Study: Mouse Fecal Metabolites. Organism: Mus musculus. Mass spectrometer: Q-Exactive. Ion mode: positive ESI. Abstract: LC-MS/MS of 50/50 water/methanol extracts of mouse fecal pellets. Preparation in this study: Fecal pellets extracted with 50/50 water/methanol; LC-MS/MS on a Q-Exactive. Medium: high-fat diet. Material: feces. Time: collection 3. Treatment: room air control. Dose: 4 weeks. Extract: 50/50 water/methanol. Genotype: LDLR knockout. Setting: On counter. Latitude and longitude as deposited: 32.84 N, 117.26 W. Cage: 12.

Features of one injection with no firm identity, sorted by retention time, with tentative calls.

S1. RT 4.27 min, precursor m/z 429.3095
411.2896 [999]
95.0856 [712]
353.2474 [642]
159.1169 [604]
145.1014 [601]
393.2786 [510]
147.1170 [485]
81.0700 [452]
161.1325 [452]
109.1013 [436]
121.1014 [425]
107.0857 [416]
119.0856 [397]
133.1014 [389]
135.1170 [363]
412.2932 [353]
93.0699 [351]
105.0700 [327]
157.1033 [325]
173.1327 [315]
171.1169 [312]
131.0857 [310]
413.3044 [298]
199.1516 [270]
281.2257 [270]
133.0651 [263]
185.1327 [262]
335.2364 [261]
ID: Tentative composition C21H41N4O5+. The call may need more than this one scan.
Peaks:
  m/z 81.0700 C6H9+
  m/z 93.0699 C7H9+
  m/z 95.0856 C7H11+
  m/z 105.0700 C8H9+
  m/z 107.0857 C8H11+
  m/z 109.1013 C8H13+
  m/z 119.0856 C9H11+
  m/z 121.1014 C9H13+
  m/z 131.0857 C10H11+
  m/z 133.0651 C9H9O+
  m/z 133.1014 C10H13+
  m/z 135.1170 C10H15+
  m/z 145.1014 C11H13+
  m/z 147.1170 C11H15+
  m/z 159.1169 C12H15+
  m/z 161.1325 C12H17+
  m/z 171.1169 C13H15+
  m/z 173.1327 C13H17+
  m/z 185.1327 C14H17+

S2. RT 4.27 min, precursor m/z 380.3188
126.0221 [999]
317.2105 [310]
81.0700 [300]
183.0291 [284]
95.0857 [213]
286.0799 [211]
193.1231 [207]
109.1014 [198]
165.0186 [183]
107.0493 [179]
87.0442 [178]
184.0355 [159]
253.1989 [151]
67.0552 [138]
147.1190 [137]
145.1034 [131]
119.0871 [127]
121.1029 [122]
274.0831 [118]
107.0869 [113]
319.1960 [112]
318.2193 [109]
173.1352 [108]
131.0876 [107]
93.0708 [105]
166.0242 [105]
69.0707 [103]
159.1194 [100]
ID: Fragments with one fitting formula: 166.0242 C6H4N3O3+, 109.1014 C8H13+, 95.0857 C7H11+, 93.0708 C7H9+, 87.0442 C4H7O2+, 81.0700 C6H9+, 69.0707 C5H9+, 67.0552 C5H7+.

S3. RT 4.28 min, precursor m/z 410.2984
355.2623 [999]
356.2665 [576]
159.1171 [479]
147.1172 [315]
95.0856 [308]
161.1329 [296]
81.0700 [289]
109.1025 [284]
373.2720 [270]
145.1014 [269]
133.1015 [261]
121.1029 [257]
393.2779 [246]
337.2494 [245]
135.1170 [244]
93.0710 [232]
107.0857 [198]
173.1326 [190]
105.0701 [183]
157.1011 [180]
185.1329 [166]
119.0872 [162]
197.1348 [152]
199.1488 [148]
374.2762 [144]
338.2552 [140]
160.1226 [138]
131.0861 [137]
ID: Likely Muricholic acid, CC(CCC(=O)O)C1CCC2C3C(O)C(O)C4CC(O)CCC4(C)C3CCC12C or a close isomer (C24H40O5, [M+H]+). Likely class: Steroids and steroid derivatives. The selected precursor is its M+1 isotope peak.

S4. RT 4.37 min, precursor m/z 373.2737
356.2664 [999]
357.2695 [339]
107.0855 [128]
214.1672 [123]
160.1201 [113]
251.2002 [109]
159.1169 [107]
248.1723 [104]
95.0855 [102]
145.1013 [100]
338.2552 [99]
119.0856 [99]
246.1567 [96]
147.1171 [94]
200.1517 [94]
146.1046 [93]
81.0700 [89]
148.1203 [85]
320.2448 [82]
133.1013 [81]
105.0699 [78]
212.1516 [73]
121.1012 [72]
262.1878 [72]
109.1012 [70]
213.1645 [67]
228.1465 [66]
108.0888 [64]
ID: Tentative composition C24H37O3+. May be an in-source fragment. Much of the strong signal is not assigned to this ion.

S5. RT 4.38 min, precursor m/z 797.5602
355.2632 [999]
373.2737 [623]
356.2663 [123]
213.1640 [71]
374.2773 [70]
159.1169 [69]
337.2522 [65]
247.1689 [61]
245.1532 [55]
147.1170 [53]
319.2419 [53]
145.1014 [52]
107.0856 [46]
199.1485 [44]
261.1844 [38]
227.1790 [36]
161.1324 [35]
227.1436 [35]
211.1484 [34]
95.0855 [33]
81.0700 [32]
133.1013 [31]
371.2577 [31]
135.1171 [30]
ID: Fragments with one fitting formula: 159.1169 C12H15+, 147.1170 C11H15+, 145.1014 C11H13+.

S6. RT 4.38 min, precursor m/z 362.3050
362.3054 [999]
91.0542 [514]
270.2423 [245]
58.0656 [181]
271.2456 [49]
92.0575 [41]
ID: Likely C[N+](C)(CCCCCCCCCCCCCC(=O)O)Cc1ccccc1 or a close isomer (C23H40NO2, [M]+). Likely class: Benzene and substituted derivatives.
Peaks:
  m/z 58.0656 C3H8N+
  m/z 91.0542 C7H7+
  m/z 270.2423 C16H32NO2+ (loss of C7H8)
  m/z 362.3054 C23H40NO2+ precursor
Candidates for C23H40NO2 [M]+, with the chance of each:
  C[N+](C)(CCCCCCCCCCCCCC(=O)O)Cc1ccccc1: 0.77
  none of these: 0.23

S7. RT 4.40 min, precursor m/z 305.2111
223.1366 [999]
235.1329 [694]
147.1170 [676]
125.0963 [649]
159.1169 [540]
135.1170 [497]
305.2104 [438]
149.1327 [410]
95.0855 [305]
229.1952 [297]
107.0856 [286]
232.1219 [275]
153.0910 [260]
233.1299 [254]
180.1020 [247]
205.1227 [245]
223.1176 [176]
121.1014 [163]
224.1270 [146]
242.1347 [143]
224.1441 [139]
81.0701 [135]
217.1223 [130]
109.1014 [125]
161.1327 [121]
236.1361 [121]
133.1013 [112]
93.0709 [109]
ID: Composition C19H29O3+; not identified further.
Peaks:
  m/z 81.0701 C6H9+
  m/z 93.0709 C7H9+
  m/z 95.0855 C7H11+
  m/z 107.0856 C8H11+
  m/z 109.1014 C8H13+
  m/z 121.1014 C9H13+
  m/z 125.0963 C8H13O+
  m/z 133.1013 C10H13+
  m/z 135.1170 C10H15+
  m/z 147.1170 C11H15+
  m/z 149.1327 C11H17+
  m/z 153.0910 C9H13O2+
  m/z 159.1169 C12H15+
  m/z 161.1327 C12H17+
  m/z 205.1227 C13H17O2+
  m/z 217.1223 C14H17O2+ (loss of C5H12O)
  m/z 229.1952 C17H25+ (loss of C2H4O3)
  m/z 235.1329 C14H19O3+ (loss of C5H10)
  m/z 305.2104 C19H29O3+ precursor

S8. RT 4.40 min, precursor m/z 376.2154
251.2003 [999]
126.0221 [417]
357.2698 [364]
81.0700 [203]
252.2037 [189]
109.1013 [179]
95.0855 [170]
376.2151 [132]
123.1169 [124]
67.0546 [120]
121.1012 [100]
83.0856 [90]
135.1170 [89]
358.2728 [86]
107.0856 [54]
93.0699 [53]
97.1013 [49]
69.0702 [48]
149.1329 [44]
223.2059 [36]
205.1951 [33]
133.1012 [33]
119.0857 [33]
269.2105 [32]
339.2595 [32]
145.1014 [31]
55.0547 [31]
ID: Tentatively the lipid FA 16:2;O amide of taurine (C18H33NO5S, [M+H]+).
Peaks:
  m/z 67.0546 C5H7+
  m/z 69.0702 C5H9+
  m/z 81.0700 C6H9+
  m/z 83.0856 C6H11+
  m/z 93.0699 C7H9+
  m/z 95.0855 C7H11+
  m/z 97.1013 C7H13+
  m/z 107.0856 C8H11+
  m/z 109.1013 C8H13+
  m/z 121.1012 C9H13+
  m/z 123.1169 C9H15+
  m/z 126.0221 C2H8NO3S+
  m/z 135.1170 C10H15+
  m/z 149.1329 C11H17+
  m/z 251.2003 C16H27O2+
  m/z 376.2151 C18H34NO5S+ precursor
